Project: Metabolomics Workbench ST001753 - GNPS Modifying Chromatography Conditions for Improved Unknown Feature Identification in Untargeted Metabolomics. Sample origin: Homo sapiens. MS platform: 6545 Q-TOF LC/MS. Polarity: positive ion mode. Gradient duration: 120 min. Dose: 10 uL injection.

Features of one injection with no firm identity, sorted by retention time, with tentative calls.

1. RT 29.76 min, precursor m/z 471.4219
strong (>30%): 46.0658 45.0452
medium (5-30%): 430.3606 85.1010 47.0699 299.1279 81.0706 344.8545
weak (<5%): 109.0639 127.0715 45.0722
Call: Low-mass fragments fit 85.1010 C6H13+, 81.0706 C6H9+, 46.0658 C2H8N+.

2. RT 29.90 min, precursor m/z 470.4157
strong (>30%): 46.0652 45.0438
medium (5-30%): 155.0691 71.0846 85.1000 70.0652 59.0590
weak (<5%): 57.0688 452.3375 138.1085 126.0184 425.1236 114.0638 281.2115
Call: Low-mass fragments fit 71.0846 C5H11+, 70.0652 C4H8N+, 46.0652 C2H8N+.

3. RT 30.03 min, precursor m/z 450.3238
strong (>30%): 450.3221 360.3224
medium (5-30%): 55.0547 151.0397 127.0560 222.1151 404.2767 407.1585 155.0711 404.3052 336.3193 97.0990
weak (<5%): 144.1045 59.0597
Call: Low-mass fragments fit 155.0711 C8H11O3+, 59.0597 C2H7N2+, 55.0547 C4H7+.

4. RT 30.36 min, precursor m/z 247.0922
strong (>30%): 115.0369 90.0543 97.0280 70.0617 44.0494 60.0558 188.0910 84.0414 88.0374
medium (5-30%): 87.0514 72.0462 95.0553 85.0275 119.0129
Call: Likely formula C9H14N2O6 ([M+H]+, ion C9H15N2O6+).

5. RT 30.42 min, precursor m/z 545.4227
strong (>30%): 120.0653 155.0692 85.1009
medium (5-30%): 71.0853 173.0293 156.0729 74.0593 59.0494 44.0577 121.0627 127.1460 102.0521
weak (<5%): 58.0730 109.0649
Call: Low-mass fragments fit 120.0653 C4H10NO3+, 85.1009 C6H13+, 74.0593 C3H8NO+, 71.0853 C5H11+, 59.0494 C3H7O+.

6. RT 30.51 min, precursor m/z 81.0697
strong (>30%): 41.0386 [C3H5+ (loss of C3H4)] 79.0536
medium (5-30%): 53.0377 [C4H5+ (loss of C2H4)] 77.0377 81.0702 [precursor] 62.9623 66.0465 65.0369 55.0536 [C4H7+ (loss of C2H2)] 54.0333
weak (<5%): 51.0227 [C4H3+ (loss of C2H6)] 79.0931
Call: Tentative composition C6H9+. (p = 0.73)

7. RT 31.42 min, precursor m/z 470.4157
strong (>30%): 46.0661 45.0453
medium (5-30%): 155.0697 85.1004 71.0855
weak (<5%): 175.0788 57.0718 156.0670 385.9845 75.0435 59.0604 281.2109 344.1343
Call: Low-mass fragments fit 85.1004 C6H13+, 71.0855 C5H11+, 46.0661 C2H8N+.

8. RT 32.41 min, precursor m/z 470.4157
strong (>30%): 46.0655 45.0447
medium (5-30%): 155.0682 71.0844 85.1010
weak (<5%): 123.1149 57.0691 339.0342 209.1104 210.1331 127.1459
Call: Low-mass fragments fit 85.1010 C6H13+, 46.0655 C2H8N+.
